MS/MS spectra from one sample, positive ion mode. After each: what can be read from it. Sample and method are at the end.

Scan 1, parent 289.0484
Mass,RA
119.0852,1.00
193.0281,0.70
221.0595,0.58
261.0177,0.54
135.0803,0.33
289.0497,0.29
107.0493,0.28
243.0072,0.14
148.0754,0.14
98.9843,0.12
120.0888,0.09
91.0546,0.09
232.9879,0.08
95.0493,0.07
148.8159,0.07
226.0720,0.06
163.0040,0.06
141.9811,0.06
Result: Mass differences fit C2H4 to 261.0177, C2H6O to 243.0072. By mass alone: 135.0803 C9H11O+, 119.0852 C9H11+, 107.0493 C7H7O+, 95.0493 C6H7O+, 91.0546 C7H7+. Ranked ion formulas (unconfirmed): C10H13N2O6S+ 0.16. It comes off at 4.0 min.

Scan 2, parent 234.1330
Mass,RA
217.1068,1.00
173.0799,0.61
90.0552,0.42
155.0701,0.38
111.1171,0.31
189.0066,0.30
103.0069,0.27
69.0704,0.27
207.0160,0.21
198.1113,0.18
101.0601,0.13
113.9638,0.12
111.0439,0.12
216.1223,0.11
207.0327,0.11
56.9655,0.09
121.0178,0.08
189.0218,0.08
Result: Likely formula C10H19NO5 ([M+H]+, ion C10H20NO5+). Estimated probability 0.75. It comes off at 3.7 min.
Candidates, with the chance of each: Hopantenic acid, CC(C)(CO)C(O)C(=O)NCCCC(=O)O as [M+H]+ (0.22) | Lactone G (AA-DEG), O=C1CCCCC(=O)OCCOCCO1 as [M+NH4]+ (0.12) | something else (0.66)
Annotated peaks: 69.0704: C5H9+ | 90.0552: C3H8NO2+ | 101.0601: C5H9O2+ | 111.0439: C6H7O2+ | 111.1171: C8H15+ | 155.0701: C8H11O3+ (loss of C2H9NO2) | 173.0799: C8H13O4+ (loss of C2H7NO) | 198.1113: C10H16NO3+ (loss of 2 H2O) | 216.1223: C10H18NO4+ (loss of H2O) | 217.1068: C10H17O5+ (loss of NH3)

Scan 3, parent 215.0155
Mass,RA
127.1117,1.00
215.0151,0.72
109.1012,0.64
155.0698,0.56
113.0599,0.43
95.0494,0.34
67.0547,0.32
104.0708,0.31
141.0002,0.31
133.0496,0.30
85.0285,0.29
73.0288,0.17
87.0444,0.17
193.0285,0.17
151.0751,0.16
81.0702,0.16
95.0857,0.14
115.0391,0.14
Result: Best ion formula, uncertain: C6H8NaO7+. This ion alone may not settle the call. Some main peaks are unassigned, so the spectrum may be mixed. It comes off at 3.8 min.

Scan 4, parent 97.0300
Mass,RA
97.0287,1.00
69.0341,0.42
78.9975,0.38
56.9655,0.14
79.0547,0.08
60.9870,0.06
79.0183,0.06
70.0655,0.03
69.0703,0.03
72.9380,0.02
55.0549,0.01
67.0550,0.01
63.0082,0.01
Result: Likely formula C5H4O2 ([M+H]+, ion C5H5O2+). It comes off at 3.7 min.

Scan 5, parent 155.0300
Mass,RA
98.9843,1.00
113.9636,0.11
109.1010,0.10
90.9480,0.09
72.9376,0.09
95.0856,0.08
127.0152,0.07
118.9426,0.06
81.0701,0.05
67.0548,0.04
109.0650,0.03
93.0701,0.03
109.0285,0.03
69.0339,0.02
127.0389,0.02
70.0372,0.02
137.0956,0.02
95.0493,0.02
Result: Not annotated. It comes off at 4.1 min.

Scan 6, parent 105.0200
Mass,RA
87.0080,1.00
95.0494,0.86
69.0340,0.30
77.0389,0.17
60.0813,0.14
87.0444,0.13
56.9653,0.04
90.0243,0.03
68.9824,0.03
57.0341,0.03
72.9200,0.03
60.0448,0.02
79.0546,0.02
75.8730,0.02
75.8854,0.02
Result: By mass alone: 87.0080 C3H3O3+. It comes off at 4.1 min.

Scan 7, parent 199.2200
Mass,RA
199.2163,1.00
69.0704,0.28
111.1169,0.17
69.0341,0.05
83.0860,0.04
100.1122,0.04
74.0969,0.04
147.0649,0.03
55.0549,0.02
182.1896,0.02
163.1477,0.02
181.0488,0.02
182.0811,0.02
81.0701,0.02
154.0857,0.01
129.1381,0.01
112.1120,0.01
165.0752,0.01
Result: Unknown. It comes off at 3.8 min.

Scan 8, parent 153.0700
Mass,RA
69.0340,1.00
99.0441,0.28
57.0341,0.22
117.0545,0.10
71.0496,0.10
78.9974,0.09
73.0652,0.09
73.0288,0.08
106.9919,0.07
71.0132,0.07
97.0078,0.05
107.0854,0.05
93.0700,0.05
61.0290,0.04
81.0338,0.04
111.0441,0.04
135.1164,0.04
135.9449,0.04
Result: By mass alone: 73.0652 C4H9O+. It comes off at 3.8 min.

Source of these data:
The study covers: Bacteria, Fungi
Mass spectrometer: Q Exactive Plus
Study design: Building material coupons (OSB, MDF, gypsum, mold-resistant gypsum) were naturally inoculated at three locations, then wetted or kept dry at high humidity and swabbed over 30 days. Metabolomics, amplicon sequencing and qPCR were used to follow microbial and metabolic succession.
Preparation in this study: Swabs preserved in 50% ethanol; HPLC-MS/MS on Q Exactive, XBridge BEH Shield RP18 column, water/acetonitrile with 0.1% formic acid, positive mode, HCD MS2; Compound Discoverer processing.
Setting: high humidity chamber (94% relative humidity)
Material: building material coupon swab
Dataset: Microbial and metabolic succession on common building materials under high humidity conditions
